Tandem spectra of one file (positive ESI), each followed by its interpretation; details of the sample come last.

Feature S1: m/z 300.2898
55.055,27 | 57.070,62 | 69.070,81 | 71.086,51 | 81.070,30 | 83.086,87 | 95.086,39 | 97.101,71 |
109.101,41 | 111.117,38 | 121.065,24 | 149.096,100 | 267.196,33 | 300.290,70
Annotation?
The ion is C18H38NO2+. (p = 0.94). Retention time: 270 s.
Peak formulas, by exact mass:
  55.055: C4H7+
  57.070: C4H9+
  69.070: C5H9+
  71.086: C5H11+
  81.070: C6H9+
  83.086: C6H11+
  95.086: C7H11+
  97.101: C7H13+
  109.101: C8H13+
  111.117: C8H15+
  300.290: C18H38NO2+ precursor

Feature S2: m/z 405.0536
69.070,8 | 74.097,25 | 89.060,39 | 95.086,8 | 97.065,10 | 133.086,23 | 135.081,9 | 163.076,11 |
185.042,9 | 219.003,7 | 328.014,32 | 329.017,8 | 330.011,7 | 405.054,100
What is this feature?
Fragments with one fitting formula: 135.081 C9H11O+, 133.086 C6H13O3+, 95.086 C7H11+, 89.060 C4H9O2+, 74.097 C4H12N+, 69.070 C5H9+. Formula candidates: C21H13N2O5S+, score 0.25. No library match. Retention time: 275 s.

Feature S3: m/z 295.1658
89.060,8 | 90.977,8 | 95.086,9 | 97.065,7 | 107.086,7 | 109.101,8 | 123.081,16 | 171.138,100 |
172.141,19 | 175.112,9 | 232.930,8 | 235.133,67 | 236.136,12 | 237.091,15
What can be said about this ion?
Tentative composition C15H23N2O4+. The call may need more than this one scan. (p = 0.54). Retention time: 224 s.
Peak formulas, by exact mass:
  95.086: C7H11+
  97.065: C6H9O+
  107.086: C8H11+
  109.101: C8H13+
  123.081: C8H11O+
  171.138: C10H19O2+
  175.112: C12H15O+
  235.133: C14H19O3+ (loss of CH4N2O)

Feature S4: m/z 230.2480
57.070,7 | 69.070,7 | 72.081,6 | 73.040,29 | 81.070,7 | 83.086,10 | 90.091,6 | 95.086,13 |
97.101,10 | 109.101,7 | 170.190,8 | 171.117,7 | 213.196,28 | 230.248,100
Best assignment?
Tentative composition C14H32NO+. (p = 0.86). Retention time: 223 s.
Peak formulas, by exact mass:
  57.070: C4H9+
  69.070: C5H9+
  72.081: C4H10N+
  81.070: C6H9+
  83.086: C6H11+
  90.091: C4H12NO+
  95.086: C7H11+
  97.101: C7H13+
  109.101: C8H13+
  170.190: C11H24N+ (loss of C3H8O)
  230.248: C14H32NO+ precursor

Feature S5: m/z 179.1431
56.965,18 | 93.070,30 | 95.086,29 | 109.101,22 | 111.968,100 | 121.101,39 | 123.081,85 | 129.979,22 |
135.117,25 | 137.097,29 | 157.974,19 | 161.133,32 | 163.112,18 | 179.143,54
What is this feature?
C12H19O+; most likely C12H18O as [M+H]+. No structure assigned. (p = 0.93). Retention time: 219 s.
Peak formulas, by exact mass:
  93.070: C7H9+ (loss of C5H10O)
  95.086: C7H11+ (loss of C5H8O)
  109.101: C8H13+ (loss of C4H6O)
  121.101: C9H13+ (loss of C3H6O)
  123.081: C8H11O+ (loss of C4H8)
  135.117: C10H15+ (loss of C2H4O)
  137.097: C9H13O+ (loss of C3H6)
  161.133: C12H17+ (loss of H2O)
  163.112: C11H15O+ (loss of CH4)
  179.143: C12H19O+ precursor

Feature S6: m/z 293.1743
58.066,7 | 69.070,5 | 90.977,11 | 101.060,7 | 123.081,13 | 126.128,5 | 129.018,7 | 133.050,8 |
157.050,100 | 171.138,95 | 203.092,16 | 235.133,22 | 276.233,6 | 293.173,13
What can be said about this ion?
Tentative composition C17H25O4+. (p = 0.68). Retention time: 201 s.
Peak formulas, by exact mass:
  69.070: C5H9+
  101.060: C5H9O2+
  123.081: C8H11O+
  129.018: C5H5O4+
  133.050: C5H9O4+
  157.050: C7H9O4+
  171.138: C10H19O2+
  235.133: C14H19O3+ (loss of C3H6O)
  293.173: C17H25O4+ precursor

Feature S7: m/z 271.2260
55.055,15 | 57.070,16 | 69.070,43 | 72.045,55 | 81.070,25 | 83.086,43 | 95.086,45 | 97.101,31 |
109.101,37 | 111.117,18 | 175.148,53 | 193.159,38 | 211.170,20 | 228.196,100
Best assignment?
Fragments with one fitting formula: 111.117 C8H15+, 109.101 C8H13+, 97.101 C7H13+, 95.086 C7H11+, 83.086 C6H11+, 81.070 C6H9+, 69.070 C5H9+, 57.070 C4H9+, 55.055 C4H7+. No formula scored well. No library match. Retention time: 239 s.

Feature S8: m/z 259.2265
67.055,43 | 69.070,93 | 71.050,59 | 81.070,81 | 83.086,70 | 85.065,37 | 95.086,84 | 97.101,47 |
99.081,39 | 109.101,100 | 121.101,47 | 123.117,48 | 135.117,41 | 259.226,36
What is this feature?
C15H31O3+; most likely C15H30O3 as [M+H]+. No structure assigned. (p = 0.84). Retention time: 241 s.
Peak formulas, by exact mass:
  67.055: C5H7+
  69.070: C5H9+
  71.050: C4H7O+
  81.070: C6H9+
  83.086: C6H11+
  85.065: C5H9O+
  95.086: C7H11+
  97.101: C7H13+
  99.081: C6H11O+
  109.101: C8H13+
  121.101: C9H13+
  123.117: C9H15+
  135.117: C10H15+
  259.226: C15H31O3+ precursor

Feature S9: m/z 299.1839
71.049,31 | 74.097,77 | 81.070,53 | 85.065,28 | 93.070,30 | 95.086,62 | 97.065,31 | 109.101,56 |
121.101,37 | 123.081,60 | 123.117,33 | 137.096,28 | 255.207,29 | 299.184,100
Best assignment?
Fragments with one fitting formula: 137.096 C9H13O+, 123.117 C9H15+, 123.081 C8H11O+, 121.101 C9H13+, 109.101 C8H13+, 97.065 C6H9O+, 95.086 C7H11+, 93.070 C7H9+, 85.065 C5H9O+, 81.070 C6H9+, 74.097 C4H12N+, 71.049 C4H7O+. No formula scored well. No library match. Retention time: 217 s.

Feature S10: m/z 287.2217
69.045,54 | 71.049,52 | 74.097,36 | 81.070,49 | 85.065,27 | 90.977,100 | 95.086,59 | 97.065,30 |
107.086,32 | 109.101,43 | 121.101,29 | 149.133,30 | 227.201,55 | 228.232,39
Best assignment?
C16H31O4+; most likely C16H30O4 as [M+H]+. No structure assigned. (p = 0.85). Retention time: 215 s.
Peak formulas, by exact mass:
  71.049: C4H7O+
  81.070: C6H9+
  85.065: C5H9O+
  95.086: C7H11+
  97.065: C6H9O+
  107.086: C8H11+
  109.101: C8H13+
  121.101: C9H13+
  149.133: C11H17+
  227.201: C14H27O2+ (loss of C2H4O2)

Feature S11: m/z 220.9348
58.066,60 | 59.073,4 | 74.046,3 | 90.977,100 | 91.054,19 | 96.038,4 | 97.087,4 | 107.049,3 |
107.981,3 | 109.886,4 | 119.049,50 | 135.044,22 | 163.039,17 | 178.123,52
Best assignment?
No formula scored well. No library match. Retention time: 115 s.

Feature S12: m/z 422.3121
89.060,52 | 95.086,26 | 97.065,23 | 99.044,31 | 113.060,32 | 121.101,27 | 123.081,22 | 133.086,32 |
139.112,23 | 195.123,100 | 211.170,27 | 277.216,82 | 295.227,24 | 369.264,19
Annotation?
Tentative composition C21H44NO7+. (p = 0.60). Retention time: 232 s.
Peak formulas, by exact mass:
  89.060: C4H9O2+
  95.086: C7H11+
  97.065: C6H9O+
  99.044: C5H7O2+
  113.060: C6H9O2+
  121.101: C9H13+
  123.081: C8H11O+
  133.086: C6H13O3+
  139.112: C9H15O+
  195.123: C8H19O5+
  211.170: C13H23O2+
  277.216: C18H29O2+
  295.227: C18H31O3+
  369.264: C21H37O5+ (loss of 2 H2O + NH3)

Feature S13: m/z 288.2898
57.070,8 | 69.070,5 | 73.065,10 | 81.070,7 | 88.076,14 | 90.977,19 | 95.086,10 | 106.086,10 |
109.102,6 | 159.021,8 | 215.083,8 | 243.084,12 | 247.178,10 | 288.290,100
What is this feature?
Tentative composition C17H38NO2+. (p = 0.87). Retention time: 272 s.
Structure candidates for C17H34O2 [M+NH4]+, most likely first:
  FA 17:0, CCCCCCCCCCCCCCCCC(=O)O 0.30
  Methyl hexadecanoate, CCCCCCCCCCCCCCCC(=O)OC 0.14
  other 0.56
Peak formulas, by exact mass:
  57.070: C4H9+
  69.070: C5H9+
  73.065: C4H9O+
  81.070: C6H9+
  88.076: C4H10NO+
  95.086: C7H11+
  106.086: C4H12NO2+
  109.102: C8H13+
  288.290: C17H38NO2+ precursor

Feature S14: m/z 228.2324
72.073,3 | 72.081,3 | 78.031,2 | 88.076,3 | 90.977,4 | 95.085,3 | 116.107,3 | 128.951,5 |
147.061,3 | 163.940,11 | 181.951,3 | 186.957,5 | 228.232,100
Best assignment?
Tentative composition C14H30NO+. The call may need more than this one scan. Retention time: 5 s.

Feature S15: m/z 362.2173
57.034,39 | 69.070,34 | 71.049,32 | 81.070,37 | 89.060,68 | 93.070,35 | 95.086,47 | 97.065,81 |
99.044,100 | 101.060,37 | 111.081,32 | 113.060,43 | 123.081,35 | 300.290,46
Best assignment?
C17H32NO7+; most likely C17H28O7 as [M+NH4]+. No structure assigned. A better scan would help confirm this. (p = 0.79). Retention time: 267 s.
Peak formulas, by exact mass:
  57.034: C3H5O+
  69.070: C5H9+
  71.049: C4H7O+
  81.070: C6H9+
  89.060: C4H9O2+
  93.070: C7H9+
  95.086: C7H11+
  97.065: C6H9O+
  99.044: C5H7O2+
  101.060: C5H9O2+
  111.081: C7H11O+
  113.060: C6H9O2+
  123.081: C8H11O+

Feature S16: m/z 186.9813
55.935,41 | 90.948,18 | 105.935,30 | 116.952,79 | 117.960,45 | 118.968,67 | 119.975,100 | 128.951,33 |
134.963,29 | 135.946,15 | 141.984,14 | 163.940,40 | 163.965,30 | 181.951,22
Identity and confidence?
Reads as inorganic or metal-containing ion. (p = 0.80). Retention time: 25 s.

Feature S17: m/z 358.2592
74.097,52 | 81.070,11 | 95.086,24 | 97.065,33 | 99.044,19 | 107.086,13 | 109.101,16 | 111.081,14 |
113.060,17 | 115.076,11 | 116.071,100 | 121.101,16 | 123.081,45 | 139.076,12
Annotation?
Tentative composition C19H36NO5+. (p = 0.73). Retention time: 221 s.
Peak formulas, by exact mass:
  74.097: C4H12N+
  81.070: C6H9+
  95.086: C7H11+
  97.065: C6H9O+
  99.044: C5H7O2+
  107.086: C8H11+
  109.101: C8H13+
  111.081: C7H11O+
  113.060: C6H9O2+
  115.076: C6H11O2+
  116.071: C5H10NO2+
  121.101: C9H13+
  123.081: C8H11O+
  139.076: C8H11O2+

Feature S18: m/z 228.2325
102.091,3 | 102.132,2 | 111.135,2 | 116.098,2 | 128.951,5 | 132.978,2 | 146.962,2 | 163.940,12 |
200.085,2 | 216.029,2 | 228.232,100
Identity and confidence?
Reads as inorganic or metal-containing ion. A better scan would help confirm this. (p = 0.78). Retention time: 79 s.

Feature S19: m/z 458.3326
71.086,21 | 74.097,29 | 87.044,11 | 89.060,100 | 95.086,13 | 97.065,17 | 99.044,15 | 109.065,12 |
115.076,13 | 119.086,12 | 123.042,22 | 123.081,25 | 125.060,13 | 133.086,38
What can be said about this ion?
Tentative composition C21H48NO9+. This ion alone may not settle the call. (p = 0.77). Retention time: 227 s.
Peak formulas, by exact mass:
  71.086: C5H11+
  74.097: C4H12N+
  87.044: C4H7O2+
  89.060: C4H9O2+
  95.086: C7H11+
  97.065: C6H9O+
  99.044: C5H7O2+
  109.065: C7H9O+
  115.076: C6H11O2+
  119.086: C9H11+
  123.081: C8H11O+
  125.060: C7H9O2+
  133.086: C6H13O3+

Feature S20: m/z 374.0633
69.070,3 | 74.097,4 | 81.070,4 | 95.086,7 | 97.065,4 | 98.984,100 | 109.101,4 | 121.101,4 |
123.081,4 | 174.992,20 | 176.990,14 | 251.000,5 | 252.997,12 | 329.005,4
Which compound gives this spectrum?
Fragments with one fitting formula: 95.086 C7H11+. Formula candidates: C12H18NNaO9P+, score 0.08. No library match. Retention time: 270 s.

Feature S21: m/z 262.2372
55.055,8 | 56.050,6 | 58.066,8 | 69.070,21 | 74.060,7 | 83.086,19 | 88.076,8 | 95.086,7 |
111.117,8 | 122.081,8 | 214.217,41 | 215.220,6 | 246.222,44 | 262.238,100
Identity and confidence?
Tentative composition C14H32NO3+. (p = 0.65). Retention time: 208 s.
Peak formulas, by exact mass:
  55.055: C4H7+
  69.070: C5H9+
  83.086: C6H11+
  95.086: C7H11+
  111.117: C8H15+
  214.217: C13H28NO+ (loss of CH4O2)
  262.238: C14H32NO3+ precursor

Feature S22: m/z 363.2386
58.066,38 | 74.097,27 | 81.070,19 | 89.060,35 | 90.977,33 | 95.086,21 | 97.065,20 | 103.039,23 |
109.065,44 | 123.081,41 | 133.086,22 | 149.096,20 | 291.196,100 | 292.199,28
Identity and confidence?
Fragments with one fitting formula: 149.096 C10H13O+, 133.086 C6H13O3+, 123.081 C8H11O+, 109.065 C7H9O+, 103.039 C4H7O3+, 97.065 C6H9O+, 95.086 C7H11+, 89.060 C4H9O2+, 81.070 C6H9+, 74.097 C4H12N+, 58.066 C3H8N+. No formula scored well. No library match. Retention time: 178 s.

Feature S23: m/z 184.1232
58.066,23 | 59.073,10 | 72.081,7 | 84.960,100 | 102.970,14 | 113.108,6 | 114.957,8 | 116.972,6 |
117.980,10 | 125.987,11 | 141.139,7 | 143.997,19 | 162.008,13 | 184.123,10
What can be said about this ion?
No formula scored well. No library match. Retention time: 134 s.

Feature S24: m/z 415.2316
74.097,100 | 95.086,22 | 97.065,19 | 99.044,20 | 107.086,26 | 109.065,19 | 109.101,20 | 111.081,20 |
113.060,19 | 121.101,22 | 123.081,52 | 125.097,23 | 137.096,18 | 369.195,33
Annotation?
Tentative composition C21H35O8+. (p = 0.58). Retention time: 244 s.
Peak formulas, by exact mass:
  95.086: C7H11+
  97.065: C6H9O+
  99.044: C5H7O2+
  107.086: C8H11+
  109.065: C7H9O+
  109.101: C8H13+
  111.081: C7H11O+
  113.060: C6H9O2+
  121.101: C9H13+
  123.081: C8H11O+
  125.097: C8H13O+
  137.096: C9H13O+

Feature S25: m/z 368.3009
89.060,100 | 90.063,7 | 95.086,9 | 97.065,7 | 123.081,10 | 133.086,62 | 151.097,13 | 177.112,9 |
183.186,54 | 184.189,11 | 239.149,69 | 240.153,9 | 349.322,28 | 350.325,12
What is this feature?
C18H42NO6+; most likely C18H38O6 as [M+NH4]+. No structure assigned. (p = 0.79). Retention time: 276 s.
Structure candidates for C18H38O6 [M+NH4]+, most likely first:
  3,6,9,12,15-Pentaoxatricosan-1-ol, CCCCCCCCOCCOCCOCCOCCOCCO 0.10
  CCCCCCC(C)OCCOCCOCCOCCOCCO 0.03
  other 0.87
Peak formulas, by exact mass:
  89.060: C4H9O2+
  95.086: C7H11+
  97.065: C6H9O+
  123.081: C8H11O+
  133.086: C6H13O3+
  151.097: C6H15O4+
  177.112: C8H17O4+
  239.149: C10H23O6+

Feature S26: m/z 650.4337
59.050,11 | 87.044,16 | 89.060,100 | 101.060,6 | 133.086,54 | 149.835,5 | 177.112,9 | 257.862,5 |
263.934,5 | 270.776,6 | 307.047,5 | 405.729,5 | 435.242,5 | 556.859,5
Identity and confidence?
C29H64NO14+; most likely C29H60O14 as [M+NH4]+. No structure assigned. Class: Organooxygen compounds. (p = 0.89). Retention time: 191 s.
Peak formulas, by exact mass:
  59.050: C3H7O+
  87.044: C4H7O2+
  89.060: C4H9O2+
  101.060: C5H9O2+
  133.086: C6H13O3+
  177.112: C8H17O4+

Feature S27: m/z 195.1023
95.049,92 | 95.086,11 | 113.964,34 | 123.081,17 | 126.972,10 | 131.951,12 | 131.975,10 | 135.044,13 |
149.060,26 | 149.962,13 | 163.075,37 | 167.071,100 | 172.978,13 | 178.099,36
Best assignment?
C11H15O3+; most likely C11H14O3 as [M+H]+. No structure assigned. (p = 0.84). Retention time: 257 s.
Peak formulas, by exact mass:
  95.049: C6H7O+
  95.086: C7H11+
  123.081: C8H11O+ (loss of C3H4O2)
  135.044: C8H7O2+ (loss of C3H8O)
  149.060: C9H9O2+ (loss of C2H6O)
  163.075: C10H11O2+ (loss of CH4O)
  167.071: C9H11O3+ (loss of C2H4)
  178.099: C11H14O2+•

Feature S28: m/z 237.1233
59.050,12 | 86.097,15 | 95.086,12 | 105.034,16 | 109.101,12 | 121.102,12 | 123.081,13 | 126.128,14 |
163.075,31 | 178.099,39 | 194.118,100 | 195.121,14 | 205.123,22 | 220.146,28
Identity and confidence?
C12H17N2O3+; most likely C12H16N2O3 as [M+H]+. No structure assigned. (p = 0.76). Retention time: 233 s.
Peak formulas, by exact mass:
  59.050: C3H7O+
  86.097: C5H12N+
  95.086: C7H11+
  105.034: C7H5O+
  109.101: C8H13+
  121.102: C9H13+
  123.081: C8H11O+
  163.075: C10H11O2+ (loss of C2H6N2O)
  178.099: C11H14O2+•
  194.118: C11H16NO2+ (loss of HNCO)

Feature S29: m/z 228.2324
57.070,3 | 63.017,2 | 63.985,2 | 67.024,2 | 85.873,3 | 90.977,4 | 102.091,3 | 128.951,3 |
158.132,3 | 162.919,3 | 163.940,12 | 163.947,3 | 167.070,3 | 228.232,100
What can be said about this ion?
Tentative composition C14H30NO+. The call may need more than this one scan. Retention time: 109 s.

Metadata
MS platform: Q Exactive
Run type: blank
Dataset: U19 T1000 Serum Untargeted Metabolomics
Keywords: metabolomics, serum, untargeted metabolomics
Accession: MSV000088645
